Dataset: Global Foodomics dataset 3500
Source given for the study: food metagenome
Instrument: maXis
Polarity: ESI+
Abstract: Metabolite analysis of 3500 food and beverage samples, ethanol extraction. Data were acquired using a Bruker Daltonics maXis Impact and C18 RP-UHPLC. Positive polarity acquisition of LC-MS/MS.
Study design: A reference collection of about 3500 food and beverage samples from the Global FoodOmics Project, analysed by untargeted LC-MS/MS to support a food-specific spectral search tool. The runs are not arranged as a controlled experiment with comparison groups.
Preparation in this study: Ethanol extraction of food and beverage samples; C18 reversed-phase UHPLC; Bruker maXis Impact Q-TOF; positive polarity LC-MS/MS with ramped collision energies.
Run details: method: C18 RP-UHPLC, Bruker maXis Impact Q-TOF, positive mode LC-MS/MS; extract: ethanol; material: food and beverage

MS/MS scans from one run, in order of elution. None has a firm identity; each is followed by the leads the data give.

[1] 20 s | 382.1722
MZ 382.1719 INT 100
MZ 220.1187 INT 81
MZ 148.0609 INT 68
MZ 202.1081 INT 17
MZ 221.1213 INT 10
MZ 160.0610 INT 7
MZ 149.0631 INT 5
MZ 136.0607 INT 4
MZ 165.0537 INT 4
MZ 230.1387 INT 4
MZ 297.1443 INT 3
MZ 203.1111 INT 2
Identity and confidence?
Likely Zeatin-o-glucoside, CC(=CCNc1ncnc2nc[nH]c12)COC1OC(CO)C(O)C(O)C1O or a close isomer (C16H23N5O6, [M+H]+). Confidence 0.78.
Fragment ions: 148.0609: C6H6N5+ | 160.0610: C7H6N5+ | 165.0537: C9H9O3+ | 202.1081: C10H12N5+ loss of C6H12O6 | 220.1187: C10H14N5O+ loss of C6H10O5 | 382.1719: precursor
Candidates for C16H23N5O6 [M+H]+, with the chance of each: Zeatin-o-glucoside, CC(=CCNc1ncnc2nc[nH]c12)COC1OC(CO)C(O)C(O)C1O, p=0.78 | something else, p=0.22

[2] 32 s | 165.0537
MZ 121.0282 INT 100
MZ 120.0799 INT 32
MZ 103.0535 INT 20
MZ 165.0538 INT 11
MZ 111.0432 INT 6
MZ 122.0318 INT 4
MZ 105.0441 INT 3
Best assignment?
Fragments with one fitting formula: 103.0535 C8H7+. Formula: undetermined. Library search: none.

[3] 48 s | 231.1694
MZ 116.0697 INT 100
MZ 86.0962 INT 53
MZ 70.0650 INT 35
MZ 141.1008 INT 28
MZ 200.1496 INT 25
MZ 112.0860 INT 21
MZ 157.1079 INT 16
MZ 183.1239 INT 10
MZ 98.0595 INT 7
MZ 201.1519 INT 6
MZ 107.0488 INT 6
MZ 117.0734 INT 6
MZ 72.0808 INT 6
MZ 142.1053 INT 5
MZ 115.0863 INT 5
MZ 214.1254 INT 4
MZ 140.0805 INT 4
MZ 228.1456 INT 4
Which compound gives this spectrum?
Likely formula C11H22N2O3 ([M+H]+, ion C11H23N2O3+). Class: Carboxylic acids and derivatives. Confidence 0.89.
Fragment ions: 70.0650: C4H8N+ loss of C7H15NO3 | 72.0808: C4H10N+ loss of C7H13NO3 | 86.0962: C5H12N+ loss of C6H11NO3 | 98.0595: C5H8NO+ loss of C6H15NO2 | 107.0488: C7H7O+ loss of C4H16N2O2 | 115.0863: C5H11N2O+ loss of C6H12O2 | 116.0697: C5H10NO2+ loss of C6H13NO | 141.1008: C7H13N2O+ loss of C4H10O2

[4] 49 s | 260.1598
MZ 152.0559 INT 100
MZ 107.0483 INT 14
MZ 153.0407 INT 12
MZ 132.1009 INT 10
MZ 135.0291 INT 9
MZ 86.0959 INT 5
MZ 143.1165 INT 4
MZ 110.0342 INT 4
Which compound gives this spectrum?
Ion formula C11H22N3O4+; adduct and structure open. A better scan would help confirm this. Some main peaks are unassigned, so the spectrum may be mixed.

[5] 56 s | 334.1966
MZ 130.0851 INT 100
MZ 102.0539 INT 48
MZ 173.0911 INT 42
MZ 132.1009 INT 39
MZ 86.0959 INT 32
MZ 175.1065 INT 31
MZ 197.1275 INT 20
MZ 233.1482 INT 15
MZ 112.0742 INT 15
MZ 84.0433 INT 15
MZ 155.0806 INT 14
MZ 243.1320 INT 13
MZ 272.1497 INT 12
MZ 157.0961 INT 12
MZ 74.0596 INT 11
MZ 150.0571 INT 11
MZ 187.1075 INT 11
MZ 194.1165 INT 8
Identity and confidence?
Tentative composition C14H28N3O6+. This ion alone may not settle the call. Confidence 0.75.
Fragment ions: 74.0596: C3H8NO+ | 84.0433: C4H6NO+ | 86.0959: C5H12N+ | 102.0539: C4H8NO2+ | 112.0742: C6H10NO+ | 130.0851: C6H12NO2+ | 132.1009: C6H14NO2+ | 155.0806: C7H11N2O2+ loss of C7H17NO4 | 157.0961: C7H13N2O2+ loss of C7H15NO4 | 173.0911: C7H13N2O3+ loss of C7H15NO3 | 175.1065: C7H15N2O3+ loss of C7H13NO3 | 187.1075: C8H15N2O3+ loss of C6H13NO3 | 194.1165: C11H16NO2+ loss of C3H12N2O4 | 197.1275: C10H17N2O2+ loss of C4H11NO4 | 233.1482: C10H21N2O4+ loss of C4H7NO2 | 243.1320: C11H19N2O4+ loss of C3H9NO2

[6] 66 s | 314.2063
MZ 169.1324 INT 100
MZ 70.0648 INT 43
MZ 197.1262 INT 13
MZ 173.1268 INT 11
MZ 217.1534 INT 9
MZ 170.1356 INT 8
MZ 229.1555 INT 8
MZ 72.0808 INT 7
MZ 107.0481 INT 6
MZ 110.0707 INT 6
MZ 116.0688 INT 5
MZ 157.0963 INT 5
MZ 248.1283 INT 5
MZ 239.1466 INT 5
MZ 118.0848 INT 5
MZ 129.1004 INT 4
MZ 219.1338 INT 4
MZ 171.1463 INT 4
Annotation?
Tentatively Pro-Val-Val, CC(C)C(NC(=O)C(NC(=O)C1CCCN1)C(C)C)C(=O)O or a related isomer (C15H27N3O4, [M+H]+). Confidence 0.56.
Fragment ions: 70.0648: C4H8N+ | 72.0808: C4H10N+ | 107.0481: C7H7O+ | 110.0707: C5H8N3+ | 116.0688: C5H10NO2+ loss of C10H18N2O2 | 118.0848: C5H12NO2+ loss of C10H16N2O2 | 129.1004: C6H13N2O+ loss of C9H15NO3 | 157.0963: C7H13N2O2+ loss of C8H15NO2 | 169.1324: C9H17N2O+ loss of C6H11NO3 | 173.1268: C8H17N2O2+ loss of C7H11NO2 | 197.1262: C10H17N2O2+ loss of C5H11NO2 | 217.1534: C10H21N2O3+ loss of C5H7NO | 219.1338: C9H19N2O4+ loss of C6H9N
Candidates for C15H27N3O4 [M+H]+, with the chance of each: Pro-Val-Val, CC(C)C(NC(=O)C(NC(=O)C1CCCN1)C(C)C)C(=O)O, p=0.56 | something else, p=0.44

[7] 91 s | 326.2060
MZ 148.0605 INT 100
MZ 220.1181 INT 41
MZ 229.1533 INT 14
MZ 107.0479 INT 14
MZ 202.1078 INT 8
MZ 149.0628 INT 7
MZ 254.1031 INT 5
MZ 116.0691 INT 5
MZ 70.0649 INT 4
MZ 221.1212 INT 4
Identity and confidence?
Likely formula C16H27N3O4 ([M+H]+, ion C16H28N3O4+). A better scan would help confirm this. Confidence 0.83.
Fragment ions: 70.0649: C4H8N+ | 107.0479: C7H7O+ | 116.0691: C5H10NO2+ | 148.0605: C5H10NO4+ loss of C11H18N2 | 229.1533: C11H21N2O3+ loss of C5H7NO
Candidates for C16H27N3O4 [M+H]+, with the chance of each: Ile-Pro-Pro, CCC(C)C(N)C(=O)N1CCCC1C(=O)N1CCCC1C(=O)O, p=0.28 | Leu-Pro-Pro, CC(C)CC(N)C(=O)N1CCCC1C(=O)N1CCCC1C(=O)O, p=0.24 | something else, p=0.48

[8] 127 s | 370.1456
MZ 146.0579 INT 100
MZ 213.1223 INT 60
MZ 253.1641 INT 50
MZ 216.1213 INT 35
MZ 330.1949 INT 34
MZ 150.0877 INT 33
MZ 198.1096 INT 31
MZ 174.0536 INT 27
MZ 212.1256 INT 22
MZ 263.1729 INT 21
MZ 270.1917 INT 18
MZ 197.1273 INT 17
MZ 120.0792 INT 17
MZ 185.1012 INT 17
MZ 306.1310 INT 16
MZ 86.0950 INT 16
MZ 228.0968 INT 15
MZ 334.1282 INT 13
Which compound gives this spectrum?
Neutral losses: CH2O2 + H2O to 306.1310. Fragments with one fitting formula: 86.0950 C5H12N+. Formula candidates: C15H25NNaO8+ (86% of fragment height). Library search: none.
